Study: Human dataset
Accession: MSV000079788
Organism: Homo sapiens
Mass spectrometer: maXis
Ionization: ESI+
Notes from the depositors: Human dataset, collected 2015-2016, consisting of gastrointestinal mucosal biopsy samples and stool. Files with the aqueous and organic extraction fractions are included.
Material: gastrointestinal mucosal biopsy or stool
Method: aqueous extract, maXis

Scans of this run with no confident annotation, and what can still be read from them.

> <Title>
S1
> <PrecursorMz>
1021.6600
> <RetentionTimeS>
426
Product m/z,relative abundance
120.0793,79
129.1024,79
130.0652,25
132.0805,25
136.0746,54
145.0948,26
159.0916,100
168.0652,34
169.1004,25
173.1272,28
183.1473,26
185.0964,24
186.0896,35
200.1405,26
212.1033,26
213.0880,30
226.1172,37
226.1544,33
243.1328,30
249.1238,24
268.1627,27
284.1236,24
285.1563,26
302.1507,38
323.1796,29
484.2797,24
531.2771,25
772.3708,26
Small ions: 169.1004 C13H13+, 168.0652 C8H10NO3+, 132.0805 C9H10N+, 130.0652 C9H8N+.

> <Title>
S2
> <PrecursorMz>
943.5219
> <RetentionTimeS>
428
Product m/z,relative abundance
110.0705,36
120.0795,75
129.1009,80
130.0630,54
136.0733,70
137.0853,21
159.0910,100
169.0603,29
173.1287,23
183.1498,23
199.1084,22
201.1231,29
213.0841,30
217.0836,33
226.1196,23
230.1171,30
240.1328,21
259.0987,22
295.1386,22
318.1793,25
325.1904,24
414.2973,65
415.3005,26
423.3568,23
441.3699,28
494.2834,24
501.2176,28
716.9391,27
Small ions: 169.0603 C7H9N2O3+, 159.0910 C10H11N2+, 120.0795 C8H10N+, 110.0705 C5H8N3+.

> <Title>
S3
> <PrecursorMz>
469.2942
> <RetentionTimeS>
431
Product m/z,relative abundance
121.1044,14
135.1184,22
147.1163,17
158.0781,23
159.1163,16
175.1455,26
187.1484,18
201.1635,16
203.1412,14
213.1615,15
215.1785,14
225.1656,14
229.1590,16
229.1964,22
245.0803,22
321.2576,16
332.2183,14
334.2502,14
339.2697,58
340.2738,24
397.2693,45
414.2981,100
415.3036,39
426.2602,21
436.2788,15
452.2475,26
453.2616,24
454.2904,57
Small ions: 159.1163 C12H15+, 147.1163 C11H15+.

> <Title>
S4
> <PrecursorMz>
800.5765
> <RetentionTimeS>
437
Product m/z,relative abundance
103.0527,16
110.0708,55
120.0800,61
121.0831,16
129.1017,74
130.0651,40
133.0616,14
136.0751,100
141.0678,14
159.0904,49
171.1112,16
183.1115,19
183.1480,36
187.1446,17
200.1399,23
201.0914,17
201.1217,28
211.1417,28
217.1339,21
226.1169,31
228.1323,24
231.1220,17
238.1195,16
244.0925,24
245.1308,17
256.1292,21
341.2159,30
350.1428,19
Small ions: 159.0904 C10H11N2+, 130.0651 C9H8N+, 120.0800 C8H10N+, 110.0708 C5H8N3+.

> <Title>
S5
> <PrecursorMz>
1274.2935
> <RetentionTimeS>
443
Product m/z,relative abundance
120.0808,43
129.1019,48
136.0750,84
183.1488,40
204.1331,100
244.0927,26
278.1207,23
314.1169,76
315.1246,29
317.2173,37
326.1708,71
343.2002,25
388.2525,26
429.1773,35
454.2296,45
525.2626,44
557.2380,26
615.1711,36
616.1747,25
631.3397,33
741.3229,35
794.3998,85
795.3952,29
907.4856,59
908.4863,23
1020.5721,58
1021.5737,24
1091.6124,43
Small ions: 120.0808 C8H10N+.

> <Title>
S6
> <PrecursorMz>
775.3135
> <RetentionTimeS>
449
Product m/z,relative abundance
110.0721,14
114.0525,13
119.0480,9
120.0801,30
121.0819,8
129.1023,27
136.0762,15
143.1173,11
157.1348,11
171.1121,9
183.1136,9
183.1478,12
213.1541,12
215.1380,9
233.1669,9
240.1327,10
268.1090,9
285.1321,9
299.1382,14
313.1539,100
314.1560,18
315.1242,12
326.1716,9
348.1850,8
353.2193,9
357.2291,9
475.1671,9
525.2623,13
Small ions: 120.0801 C8H10N+.

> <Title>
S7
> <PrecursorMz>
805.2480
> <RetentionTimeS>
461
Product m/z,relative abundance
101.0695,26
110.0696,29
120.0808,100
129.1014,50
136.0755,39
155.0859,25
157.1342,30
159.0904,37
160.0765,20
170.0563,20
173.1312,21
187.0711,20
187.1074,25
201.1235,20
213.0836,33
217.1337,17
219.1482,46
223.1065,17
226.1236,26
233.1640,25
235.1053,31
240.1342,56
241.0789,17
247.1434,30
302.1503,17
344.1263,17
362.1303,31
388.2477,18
Small ions: 173.1312 C13H17+, 159.0904 C10H11N2+, 155.0859 C12H11+, 136.0755 C8H10NO+, 120.0808 C8H10N+.

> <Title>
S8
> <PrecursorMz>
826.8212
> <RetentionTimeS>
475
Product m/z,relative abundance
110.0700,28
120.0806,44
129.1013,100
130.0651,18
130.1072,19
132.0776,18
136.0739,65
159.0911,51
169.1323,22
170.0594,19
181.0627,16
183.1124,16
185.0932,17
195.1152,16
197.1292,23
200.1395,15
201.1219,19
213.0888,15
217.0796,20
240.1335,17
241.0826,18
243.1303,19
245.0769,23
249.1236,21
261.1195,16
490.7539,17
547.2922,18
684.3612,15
Small ions: 159.0911 C10H11N2+, 130.0651 C9H8N+, 120.0806 C8H10N+, 110.0700 C5H8N3+.

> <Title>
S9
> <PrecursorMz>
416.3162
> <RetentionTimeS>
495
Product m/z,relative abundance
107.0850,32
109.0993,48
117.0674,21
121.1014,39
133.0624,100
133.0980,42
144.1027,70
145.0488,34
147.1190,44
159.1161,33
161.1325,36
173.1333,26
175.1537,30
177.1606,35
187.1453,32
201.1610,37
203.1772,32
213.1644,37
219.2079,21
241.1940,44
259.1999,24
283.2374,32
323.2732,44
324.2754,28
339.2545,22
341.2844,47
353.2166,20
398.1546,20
Tentative composition C26H42NO3+. Another ion of the same compound would help confirm this.

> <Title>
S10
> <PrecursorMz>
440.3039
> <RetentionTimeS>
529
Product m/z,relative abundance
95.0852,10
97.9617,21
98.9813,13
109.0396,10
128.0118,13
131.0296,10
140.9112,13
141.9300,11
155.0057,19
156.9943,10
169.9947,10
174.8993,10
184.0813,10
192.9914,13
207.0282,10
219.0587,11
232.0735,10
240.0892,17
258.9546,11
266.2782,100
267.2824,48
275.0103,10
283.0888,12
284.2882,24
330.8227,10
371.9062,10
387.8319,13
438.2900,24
Small ions: 109.0396 C5H5N2O+, 95.0852 C7H11+.

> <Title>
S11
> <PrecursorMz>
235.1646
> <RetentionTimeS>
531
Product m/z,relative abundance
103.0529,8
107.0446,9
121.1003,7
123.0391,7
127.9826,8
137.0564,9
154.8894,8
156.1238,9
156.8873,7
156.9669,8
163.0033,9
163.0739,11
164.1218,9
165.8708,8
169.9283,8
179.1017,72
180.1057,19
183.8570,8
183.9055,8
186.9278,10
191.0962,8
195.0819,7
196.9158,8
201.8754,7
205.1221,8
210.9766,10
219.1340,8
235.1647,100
Losses from the precursor: C4H8 to 179.1017.

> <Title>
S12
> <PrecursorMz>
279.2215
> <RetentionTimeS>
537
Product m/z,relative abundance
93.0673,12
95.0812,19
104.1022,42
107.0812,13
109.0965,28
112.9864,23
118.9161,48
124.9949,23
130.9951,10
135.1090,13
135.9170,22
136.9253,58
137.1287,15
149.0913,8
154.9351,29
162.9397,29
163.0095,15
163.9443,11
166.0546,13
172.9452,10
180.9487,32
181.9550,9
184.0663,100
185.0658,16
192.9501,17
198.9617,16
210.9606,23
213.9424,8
No annotation.

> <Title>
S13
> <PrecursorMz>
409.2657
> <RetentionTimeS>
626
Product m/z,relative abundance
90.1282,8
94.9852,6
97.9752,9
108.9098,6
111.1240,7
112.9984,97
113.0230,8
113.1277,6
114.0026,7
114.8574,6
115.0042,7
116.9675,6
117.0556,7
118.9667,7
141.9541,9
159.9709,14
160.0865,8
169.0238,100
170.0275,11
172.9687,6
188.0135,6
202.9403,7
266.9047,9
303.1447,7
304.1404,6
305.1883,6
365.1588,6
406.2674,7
Small ions: 169.0238 C6H5N2O4+, 113.0230 C5H5O3+.
